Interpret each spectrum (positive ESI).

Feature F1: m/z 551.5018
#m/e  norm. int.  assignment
95.0863  5  C7H11+
109.0631  11  C5H7N3+•
109.1005  5  C8H13+
111.1175  5  C8H15+
125.1351  6
137.0608  6
151.1484  11  C11H19+
169.8410  7
179.1863  6
181.0453  14
183.2108  5  C13H27+
199.0535  6
203.0676  5
220.2193  5
246.1265  5  C18H16N+
252.2674  18  C17H34N+
253.2699  7
264.2657  100  C18H34N+
264.2975  7
265.2679  16
267.2442  6
269.2694  6  C15H33N4+
280.2548  6
282.2773  16
282.3124  7  C19H40N+
283.2674  5
286.2299  6
314.3138  6
333.3211  6
389.3762  6
405.1963  6
431.4699  10
446.4475  5  C29H56N3+ (loss of C7H7N)
502.5739  6
506.4896  8
534.4833  6
Result: Ion formula probably C36H63N4+. Observed at 10.8 min.

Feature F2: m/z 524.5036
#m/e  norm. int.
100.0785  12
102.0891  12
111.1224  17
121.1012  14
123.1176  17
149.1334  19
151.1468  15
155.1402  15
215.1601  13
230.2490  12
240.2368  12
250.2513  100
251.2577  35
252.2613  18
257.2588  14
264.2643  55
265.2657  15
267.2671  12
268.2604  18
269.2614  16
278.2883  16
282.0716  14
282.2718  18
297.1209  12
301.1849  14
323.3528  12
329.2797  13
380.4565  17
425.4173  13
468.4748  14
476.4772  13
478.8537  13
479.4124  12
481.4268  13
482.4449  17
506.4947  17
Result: Ion formula probably C33H66NO3+. A better scan would help confirm this. Some main peaks are unassigned, so the spectrum may be mixed. Observed at 10.9 min.

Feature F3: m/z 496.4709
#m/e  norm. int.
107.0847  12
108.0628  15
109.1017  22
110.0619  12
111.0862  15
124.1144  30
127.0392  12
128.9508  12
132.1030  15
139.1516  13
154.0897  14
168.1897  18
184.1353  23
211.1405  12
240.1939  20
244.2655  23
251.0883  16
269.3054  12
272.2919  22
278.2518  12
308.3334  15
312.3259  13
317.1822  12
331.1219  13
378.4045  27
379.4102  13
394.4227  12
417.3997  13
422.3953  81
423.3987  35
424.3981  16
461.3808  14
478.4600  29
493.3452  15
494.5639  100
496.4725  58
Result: Precursor loses H2O to 478.4600. Small ions: 127.0392 C6H7O3+, 109.1017 C8H13+, 107.0847 C8H11+. Observed at 10.9 min.

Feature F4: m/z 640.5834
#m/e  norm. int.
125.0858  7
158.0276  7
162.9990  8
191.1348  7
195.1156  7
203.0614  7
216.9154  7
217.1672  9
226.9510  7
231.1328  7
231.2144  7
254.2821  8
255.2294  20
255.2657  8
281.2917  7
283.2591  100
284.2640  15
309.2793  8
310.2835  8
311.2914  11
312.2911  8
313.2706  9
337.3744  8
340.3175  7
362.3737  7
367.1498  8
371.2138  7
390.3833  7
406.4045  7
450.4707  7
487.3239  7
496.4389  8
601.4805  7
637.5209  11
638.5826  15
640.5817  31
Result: Ion formula probably C39H78NO5+. Some main peaks are unassigned, so the spectrum may be mixed. Observed at 11.0 min.

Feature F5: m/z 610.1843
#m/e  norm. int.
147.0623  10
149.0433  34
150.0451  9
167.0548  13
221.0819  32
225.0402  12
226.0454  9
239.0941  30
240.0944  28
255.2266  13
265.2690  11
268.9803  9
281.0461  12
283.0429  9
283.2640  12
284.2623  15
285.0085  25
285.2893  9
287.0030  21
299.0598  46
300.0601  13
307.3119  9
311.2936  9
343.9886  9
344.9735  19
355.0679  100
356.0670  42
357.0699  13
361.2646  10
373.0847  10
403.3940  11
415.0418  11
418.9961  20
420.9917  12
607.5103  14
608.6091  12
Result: Reads as siloxane background ion. A better scan would help confirm this. Observed at 11.1 min.

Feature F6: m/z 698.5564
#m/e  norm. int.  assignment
125.1353  4
135.0797  3
139.1166  3
152.0902  4
153.0540  3
162.9987  3
163.0759  6  C10H11O2+
181.0484  28  C9H9O4+
181.0852  8  C10H13O3+
198.9756  4
207.0628  6
209.0811  17  C11H13O4+
215.1778  3
225.0761  3
227.1198  3
235.0548  4
253.0693  100  C12H13O6+
253.1927  4
254.0729  21
255.0776  5
256.0731  3
271.0760  7
309.1352  22
310.1285  7  C15H20NO6+
312.1505  4
326.1999  4
327.1446  15
328.1443  4
376.2691  3
383.4639  4
485.4978  6
504.4749  4
558.5273  3
560.5012  45  C36H66NO3+ (loss of C4H10O5)
561.5052  32  C33H69O6+ (loss of C7H7NO2)
562.4976  4
Result: Ion formula probably C40H76NO8+. Observed at 11.2 min.

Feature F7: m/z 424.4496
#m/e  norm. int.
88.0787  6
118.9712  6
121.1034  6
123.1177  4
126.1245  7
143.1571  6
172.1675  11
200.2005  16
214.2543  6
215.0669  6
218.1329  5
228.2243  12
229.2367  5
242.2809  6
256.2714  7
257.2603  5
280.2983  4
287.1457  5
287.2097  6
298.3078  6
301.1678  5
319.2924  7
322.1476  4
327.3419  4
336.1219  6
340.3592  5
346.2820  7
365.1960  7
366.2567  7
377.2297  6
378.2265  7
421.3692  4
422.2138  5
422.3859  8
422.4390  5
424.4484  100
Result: Ion formula probably C28H58NO+. Observed at 11.2 min.

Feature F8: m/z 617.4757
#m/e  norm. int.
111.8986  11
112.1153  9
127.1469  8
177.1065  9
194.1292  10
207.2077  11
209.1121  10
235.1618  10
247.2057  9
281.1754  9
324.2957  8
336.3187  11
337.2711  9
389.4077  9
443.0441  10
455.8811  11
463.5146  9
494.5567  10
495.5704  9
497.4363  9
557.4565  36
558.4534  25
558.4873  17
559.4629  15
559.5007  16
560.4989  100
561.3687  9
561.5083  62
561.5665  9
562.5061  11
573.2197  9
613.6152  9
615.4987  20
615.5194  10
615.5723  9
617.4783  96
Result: Precursor loses C2H4O2 to 557.4565. Small ions: 127.1469 C9H19+. Observed at 11.2 min.

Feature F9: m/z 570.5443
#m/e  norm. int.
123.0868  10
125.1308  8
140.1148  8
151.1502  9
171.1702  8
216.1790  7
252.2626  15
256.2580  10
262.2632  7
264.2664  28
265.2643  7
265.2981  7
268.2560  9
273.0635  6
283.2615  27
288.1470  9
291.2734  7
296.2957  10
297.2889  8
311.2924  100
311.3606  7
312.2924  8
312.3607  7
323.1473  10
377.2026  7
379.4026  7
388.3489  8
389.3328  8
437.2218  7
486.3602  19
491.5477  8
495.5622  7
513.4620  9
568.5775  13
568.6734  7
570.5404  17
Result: Candidate ion formulas, none certain: C35H72NO4+ (score 0.31, explains 32%). Observed at 11.3 min.

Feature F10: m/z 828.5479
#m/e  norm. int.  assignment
124.0869  14
164.1177  6
165.1120  12  C7H17O4+
166.0977  100
167.1005  10
167.1307  3
168.1139  5
325.0938  3
Result: Ion formula probably C46H80NNaO8P+. Another ion of the same compound would help confirm this. Observed at 11.3 min.

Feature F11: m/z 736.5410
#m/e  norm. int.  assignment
95.0876  6
124.9999  6  C2H6O4P+
125.0955  6  C8H13O+
133.0853  6
164.0076  7
184.0728  100  C5H15NO4P+
185.0742  13
186.0795  6
195.0695  4
224.1193  4
231.1191  6
255.0577  6
295.2947  5
397.1548  4
478.3461  7
496.3469  5
536.3295  4  C26H51NO8P+
551.3450  5
552.3487  6
560.5062  11
607.3971  9  C31H60O9P+ (loss of C8H19N)
608.3878  4
608.4271  6  C31H63NO8P+ (loss of C8H16O)
611.1908  4
617.3988  5
663.4500  8
672.5309  4  C38H75NO6P+ (loss of CH2O2 + H2O)
673.5314  5
685.4288  5
700.5627  4
732.5444  4
733.5516  10
733.5908  23
734.5283  8
734.5735  4
734.6234  10
Result: A weak lead: PS O-33:0, C39H78NO9P, [M+H]+. A better scan would help confirm this. Observed at 11.3 min.

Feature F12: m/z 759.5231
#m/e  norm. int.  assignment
54.9276  4
94.0648  6  C6H8N+
95.0610  7
96.0456  6
96.0591  4
96.9556  4
97.0773  40
98.0780  8
98.9188  4
99.0909  9  C5H11N2+
100.1140  8
101.0706  3
146.9826  5  C4H4O4P+
166.0623  3
177.0988  3
184.0727  100  C5H15NO4P+
185.0720  10
229.0115  3
314.3112  3
351.3282  3
434.3925  4
494.5646  5  C34H72N+
495.2654  6
551.3317  5  C27H52O9P+
552.3265  7  C26H51NO9P+
553.3381  3
560.4993  7  C36H66NO3+ (loss of C4H10NO6P)
607.3907  14  C31H60O9P+ (loss of C9H16N2)
608.3902  4
663.4550  19
663.5242  3
664.4546  12  C34H67NO9P+ (loss of C6H9N)
665.4591  6
687.4417  4
697.4841  4  C38H70N2O7P+ (loss of C2H6O2)
756.4742  5
Result: Likely the lipid PC 32:4;O (C40H72NO9P, [M+NH4]+). Observed at 11.3 min.

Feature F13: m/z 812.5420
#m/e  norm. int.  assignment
124.0858  9
125.1065  8
132.1352  8
144.1116  30
146.1518  8
147.0531  14
147.1231  8
148.0870  34
148.9844  16
149.0840  8
149.1106  21
150.1021  85
151.0909  11
151.1214  40
152.0818  59
152.1141  23
153.0774  15  C8H11NO2+•
153.0864  9
153.1068  24
153.1587  9
154.0978  9
158.9619  10
184.0723  100  C5H15NO4P+
185.0737  11
195.2166  8
207.9916  10
283.2653  10
365.1471  9
616.5886  8
635.6241  8
663.4562  14
674.6045  8
685.4323  53  C36H64NO9P+•
686.4463  37  C37H67O9P+•
752.5367  13
810.5895  12
Result: A weak lead: PC 36:5;O2, C44H78NO10P, [M+H]+. Observed at 11.4 min.

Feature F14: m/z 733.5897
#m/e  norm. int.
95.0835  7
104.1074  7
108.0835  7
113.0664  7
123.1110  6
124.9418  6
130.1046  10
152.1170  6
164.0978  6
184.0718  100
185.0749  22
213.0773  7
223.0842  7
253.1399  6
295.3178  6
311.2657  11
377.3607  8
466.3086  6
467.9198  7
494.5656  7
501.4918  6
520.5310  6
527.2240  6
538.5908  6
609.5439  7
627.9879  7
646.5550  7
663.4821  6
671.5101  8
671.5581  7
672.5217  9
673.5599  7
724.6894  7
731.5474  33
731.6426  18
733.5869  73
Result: Small ions: 152.1170 C8H14N3+, 104.1074 C5H14NO+. Observed at 11.4 min.

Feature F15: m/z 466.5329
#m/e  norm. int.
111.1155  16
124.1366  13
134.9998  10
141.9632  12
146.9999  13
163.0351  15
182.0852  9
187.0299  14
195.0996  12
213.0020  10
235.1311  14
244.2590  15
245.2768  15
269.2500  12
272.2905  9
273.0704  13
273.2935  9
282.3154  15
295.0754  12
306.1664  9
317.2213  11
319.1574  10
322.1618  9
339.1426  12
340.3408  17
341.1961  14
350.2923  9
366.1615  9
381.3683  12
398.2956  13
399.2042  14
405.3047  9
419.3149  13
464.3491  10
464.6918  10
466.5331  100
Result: Ion formula probably C32H68N+. Some main peaks are unassigned, so the spectrum may be mixed. Observed at 11.5 min.

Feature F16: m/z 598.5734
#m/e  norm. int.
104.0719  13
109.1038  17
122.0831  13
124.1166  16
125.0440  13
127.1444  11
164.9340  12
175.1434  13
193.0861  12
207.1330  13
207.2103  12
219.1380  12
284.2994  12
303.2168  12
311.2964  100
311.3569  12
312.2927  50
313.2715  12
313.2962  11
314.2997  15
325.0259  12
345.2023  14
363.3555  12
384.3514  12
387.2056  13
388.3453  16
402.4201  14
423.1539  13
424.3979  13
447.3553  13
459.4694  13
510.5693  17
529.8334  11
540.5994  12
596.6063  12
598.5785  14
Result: Ion formula probably C37H76NO4+. Some main peaks are unassigned, so the spectrum may be mixed. Observed at 11.6 min.

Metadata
Organism: Homo sapiens
Mass spectrometer: maXis
Study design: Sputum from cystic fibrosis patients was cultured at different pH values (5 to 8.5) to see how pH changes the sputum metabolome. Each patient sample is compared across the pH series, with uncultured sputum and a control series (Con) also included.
Sample: dose: pH 7; material: cystic fibrosis sputum; treatment: culture in medium at set pH; clinical group: cystic fibrosis
Study: WinCF pH Experiment Dec 2015
Keywords: Cystic Fibrosis
